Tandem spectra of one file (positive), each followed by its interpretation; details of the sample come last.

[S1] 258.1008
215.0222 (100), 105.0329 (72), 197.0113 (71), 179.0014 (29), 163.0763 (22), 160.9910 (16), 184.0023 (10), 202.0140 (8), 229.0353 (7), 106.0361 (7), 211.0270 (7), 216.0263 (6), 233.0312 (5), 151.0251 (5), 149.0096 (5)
Probably not a sample metabolite as such: calcium adduct ion, CaC10H20NO4+. tR 5.0 min.

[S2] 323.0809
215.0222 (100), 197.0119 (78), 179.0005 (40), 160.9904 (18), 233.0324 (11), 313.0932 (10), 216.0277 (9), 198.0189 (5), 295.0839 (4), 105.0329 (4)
Reads as metal adduct ion. tR 5.1 min.

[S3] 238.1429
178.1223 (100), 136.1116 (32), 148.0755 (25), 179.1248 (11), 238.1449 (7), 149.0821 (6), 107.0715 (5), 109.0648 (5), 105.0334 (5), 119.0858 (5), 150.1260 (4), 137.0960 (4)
Likely formula C13H19NO3 ([M+H]+, ion C13H20NO3+). tR 5.4 min.
Peak formulas, by exact mass: 238.1449 C13H20NO3+ precursor | 178.1223 C11H16NO+ loss of C2H4O2 | 148.0755 C9H10NO+ loss of C4H10O2 | 137.0960 C9H13O+ | 136.1116 C9H14N+ | 119.0858 C9H11+ | 109.0648 C7H9O+ | 105.0334 C7H5O+

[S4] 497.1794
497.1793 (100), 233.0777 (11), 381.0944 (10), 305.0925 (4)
Likely formula C25H30O9 ([M+Na]+, ion C25H30NaO9+). This scan alone may not settle the call. tR 6.1 min.
Peak formulas, by exact mass: 497.1793 C25H30NaO9+ precursor | 381.0944 C19H18NaO7+ | 233.0777 C11H14NaO4+

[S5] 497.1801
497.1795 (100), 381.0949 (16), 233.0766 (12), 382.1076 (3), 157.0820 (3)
The ion is C25H30NaO9+. This scan alone may not settle the call. tR 6.1 min.

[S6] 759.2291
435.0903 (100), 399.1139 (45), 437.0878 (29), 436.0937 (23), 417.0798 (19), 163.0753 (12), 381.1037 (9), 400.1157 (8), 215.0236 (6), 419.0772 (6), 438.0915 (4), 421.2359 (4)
Ranked ion formulas (unconfirmed): C32H43N2O17S+, score 0.14. tR 7.2 min.

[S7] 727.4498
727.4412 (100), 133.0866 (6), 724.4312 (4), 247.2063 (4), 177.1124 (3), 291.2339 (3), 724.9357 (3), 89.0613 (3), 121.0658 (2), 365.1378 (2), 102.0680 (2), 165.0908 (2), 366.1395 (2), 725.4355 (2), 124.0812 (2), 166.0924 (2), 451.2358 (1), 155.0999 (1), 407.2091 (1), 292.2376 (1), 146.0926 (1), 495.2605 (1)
By mass alone: 133.0866 C6H13O3+, 121.0658 C8H9O+. Commonly read as 133.0866 (polyethylene glycol unit), though other structures fit. tR 7.4 min.

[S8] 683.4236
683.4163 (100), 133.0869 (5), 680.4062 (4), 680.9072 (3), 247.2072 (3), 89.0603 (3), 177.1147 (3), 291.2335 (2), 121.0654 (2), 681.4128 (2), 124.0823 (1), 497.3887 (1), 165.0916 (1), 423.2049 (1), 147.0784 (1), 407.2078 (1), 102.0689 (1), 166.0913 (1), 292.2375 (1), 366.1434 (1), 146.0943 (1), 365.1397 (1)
By mass alone: 133.0869 C6H13O3+, 121.0654 C8H9O+, 89.0603 C4H9O2+. Commonly read as 133.0869 (polyethylene glycol unit), 89.0603 (polyethylene glycol unit), though other structures fit. tR 7.4 min.

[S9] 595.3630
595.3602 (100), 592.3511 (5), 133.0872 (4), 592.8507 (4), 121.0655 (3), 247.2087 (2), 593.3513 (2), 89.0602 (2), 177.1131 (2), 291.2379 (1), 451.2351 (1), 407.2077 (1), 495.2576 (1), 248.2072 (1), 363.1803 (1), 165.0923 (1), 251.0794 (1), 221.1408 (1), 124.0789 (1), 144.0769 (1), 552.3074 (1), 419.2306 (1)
By mass alone: 121.0655 C8H9O+, 89.0602 C4H9O2+. Commonly read as 89.0602 (polyethylene glycol unit), though other structures fit. tR 7.5 min.

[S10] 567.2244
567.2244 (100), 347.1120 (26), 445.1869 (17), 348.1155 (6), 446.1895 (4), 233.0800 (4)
Likely formula C29H36O10 ([M+Na]+, ion C29H36NaO10+). tR 7.5 min.
Peak formulas, by exact mass: 567.2244 C29H36NaO10+ precursor | 445.1869 C24H29O8+

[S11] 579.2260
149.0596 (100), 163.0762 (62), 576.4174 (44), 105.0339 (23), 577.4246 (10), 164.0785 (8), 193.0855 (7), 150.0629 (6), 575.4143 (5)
Ion formula probably C32H35O10+. This scan alone may not settle the call. tR 7.7 min.
Peak formulas, by exact mass: 193.0855 C11H13O3+ | 163.0762 C10H11O2+ | 149.0596 C9H9O2+ | 105.0339 C7H5O+

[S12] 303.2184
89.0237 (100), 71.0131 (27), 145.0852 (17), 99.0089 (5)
[M+H]+ of C16H30O5; best candidate, uncertain: dibutyl 2-butoxybutanedioate, CCCCOC(=O)CC(OCCCC)C(=O)OCCCC. tR 7.9 min.
Peak formulas, by exact mass: 145.0852 C7H13O3+ | 89.0237 C3H5O3+ | 71.0131 C3H3O2+
Structure candidates for C16H30O5 [M+H]+, most likely first: 0.59 dibutyl 2-butoxybutanedioate, CCCCOC(=O)CC(OCCCC)C(=O)OCCCC | 0.09 bis(2-methylpropyl) 2-(2-methylpropoxy)butanedioate, CC(C)COC(=O)CC(OCC(C)C)C(=O)OCC(C)C | 0.32 none of these

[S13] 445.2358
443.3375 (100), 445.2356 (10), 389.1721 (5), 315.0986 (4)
Ion formula probably C20H39NaO7P+. Some main peaks are unassigned, so the spectrum may be mixed. tR 8.0 min.

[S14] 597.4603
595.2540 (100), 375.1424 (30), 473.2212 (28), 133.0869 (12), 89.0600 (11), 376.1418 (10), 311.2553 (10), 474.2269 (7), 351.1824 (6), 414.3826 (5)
By mass alone: 133.0869 C6H13O3+, 89.0600 C4H9O2+. tR 8.1 min.

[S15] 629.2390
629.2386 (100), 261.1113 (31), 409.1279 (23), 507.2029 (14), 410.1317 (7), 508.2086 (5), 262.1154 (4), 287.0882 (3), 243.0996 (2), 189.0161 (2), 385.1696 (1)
Ion formula probably C34H38NaO10+. tR 8.2 min.
Peak formulas, by exact mass: 629.2386 C34H38NaO10+ precursor | 507.2029 C29H31O8+ | 287.0882 C14H16NaO5+ | 243.0996 C13H16NaO3+ | 189.0161 C8H6NaO4+

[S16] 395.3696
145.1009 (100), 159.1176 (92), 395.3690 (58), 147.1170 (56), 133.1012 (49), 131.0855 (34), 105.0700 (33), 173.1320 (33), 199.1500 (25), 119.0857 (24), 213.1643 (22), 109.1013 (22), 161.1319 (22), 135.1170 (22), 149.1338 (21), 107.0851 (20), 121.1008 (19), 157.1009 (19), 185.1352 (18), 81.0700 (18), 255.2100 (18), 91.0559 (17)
Ion formula probably C29H47+. tR 8.3 min.
Peak formulas, by exact mass: 395.3690 C29H47+ precursor | 255.2100 C19H27+ | 213.1643 C16H21+ | 173.1320 C13H17+ | 161.1319 C12H17+ | 159.1176 C12H15+ | 157.1009 C12H13+ | 147.1170 C11H15+ | 145.1009 C11H13+ | 135.1170 C10H15+ | 133.1012 C10H13+ | 131.0855 C10H11+ | 121.1008 C9H13+ | 119.0857 C9H11+ | 109.1013 C8H13+ | 107.0851 C8H11+ | 105.0700 C8H9+ | 81.0700 C6H9+
Structure candidates, most likely first: 0.19 Ikshusterol, CCC(CCC(C)C1CCC2C3C(O)C=C4CC(O)CCC4(C)C3CCC12C)C(C)C as [M+H-2H2O]+ | 0.04 Stigmast-4-ene-3,6-diol, CCC(CCC(C)C1CCC2C3CC(O)C4=CC(O)CCC4(C)C3CCC12C)C(C)C as [M+H-2H2O]+ | 0.04 CCC(CCC(C)C1CCC2C3C=CC4=CC=CCC4(C)C3CCC12C)C(C)C as [M+H]+ | 0.73 none of these

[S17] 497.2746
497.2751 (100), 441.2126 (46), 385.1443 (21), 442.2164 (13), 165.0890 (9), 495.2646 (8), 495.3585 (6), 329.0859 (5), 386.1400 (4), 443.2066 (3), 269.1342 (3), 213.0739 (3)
Losses from the precursor: C4H8 to 441.2126. Ranked ion formulas (unconfirmed): C24H42NaO9+, score 0.12. tR 8.6 min.

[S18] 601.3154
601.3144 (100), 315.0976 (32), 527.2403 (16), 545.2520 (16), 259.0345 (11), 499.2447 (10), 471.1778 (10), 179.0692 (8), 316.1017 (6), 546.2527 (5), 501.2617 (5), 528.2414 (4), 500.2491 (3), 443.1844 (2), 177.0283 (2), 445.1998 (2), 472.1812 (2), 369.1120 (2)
Likely formula C28H51O10P ([M+Na]+, ion C28H51NaO10P+). This scan alone may not settle the call. tR 8.7 min.
Peak formulas, by exact mass: 601.3144 C28H51NaO10P+ precursor | 545.2520 C24H43NaO10P+ loss of C4H8 | 527.2403 C24H41NaO9P+ loss of C4H10O | 471.1778 C20H33NaO9P+ | 445.1998 C21H34O8P+ | 259.0345 C8H13NaO6P+ | 179.0692 C10H11O3+ | 177.0283 C4H11NaO4P+

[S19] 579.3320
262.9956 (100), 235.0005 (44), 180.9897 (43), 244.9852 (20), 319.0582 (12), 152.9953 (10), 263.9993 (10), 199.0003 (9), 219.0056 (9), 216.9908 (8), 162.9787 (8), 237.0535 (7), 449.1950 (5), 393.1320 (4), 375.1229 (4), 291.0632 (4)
Ion formula probably C28H52O10P+. tR 8.7 min.
Peak formulas, by exact mass: 449.1950 C20H34O9P+ | 393.1320 C16H26O9P+ | 262.9956 C8H8O8P+ | 244.9852 C8H6O7P+ | 235.0005 C7H8O7P+ | 219.0056 C7H8O6P+ | 216.9908 C7H6O6P+ | 199.0003 C4H8O7P+ | 180.9897 C4H6O6P+ | 162.9787 C4H4O5P+ | 152.9953 C3H6O5P+

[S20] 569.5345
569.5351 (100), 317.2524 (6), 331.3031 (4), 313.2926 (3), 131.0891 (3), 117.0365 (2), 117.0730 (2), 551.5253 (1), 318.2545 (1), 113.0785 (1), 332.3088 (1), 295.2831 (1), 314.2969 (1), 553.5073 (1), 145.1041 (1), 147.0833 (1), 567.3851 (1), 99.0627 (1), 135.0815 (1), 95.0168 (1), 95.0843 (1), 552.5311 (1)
Losses from the precursor: H2O to 551.5253. By mass alone: 135.0815 C9H11O+. Ranked ion formulas (unconfirmed): C36H73O2S+, score 0.08. tR 8.8 min.

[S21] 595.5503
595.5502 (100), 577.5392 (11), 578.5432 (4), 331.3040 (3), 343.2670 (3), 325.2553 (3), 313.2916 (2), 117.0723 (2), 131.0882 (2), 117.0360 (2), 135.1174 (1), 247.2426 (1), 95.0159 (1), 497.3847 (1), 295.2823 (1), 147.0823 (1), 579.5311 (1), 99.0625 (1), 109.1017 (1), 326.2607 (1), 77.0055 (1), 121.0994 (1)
Losses from the precursor: H2O to 577.5392. By mass alone: 135.1174 C10H15+, 109.1017 C8H13+. Ranked ion formulas (unconfirmed): C38H75O2S+, score 0.13. tR 9.0 min.

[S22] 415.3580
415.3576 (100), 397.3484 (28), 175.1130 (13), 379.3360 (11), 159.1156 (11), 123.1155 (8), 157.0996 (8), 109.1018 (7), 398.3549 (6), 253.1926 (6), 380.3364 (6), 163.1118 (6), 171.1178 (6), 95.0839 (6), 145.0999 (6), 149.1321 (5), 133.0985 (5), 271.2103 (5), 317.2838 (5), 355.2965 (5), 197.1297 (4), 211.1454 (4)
The ion is C28H47O2+. This scan alone may not settle the call. tR 9.6 min.

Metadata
MS platform: maXis
Study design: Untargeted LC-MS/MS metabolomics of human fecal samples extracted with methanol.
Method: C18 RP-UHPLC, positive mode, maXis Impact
Run type: blank
Data set: DDW fecal samples
Repository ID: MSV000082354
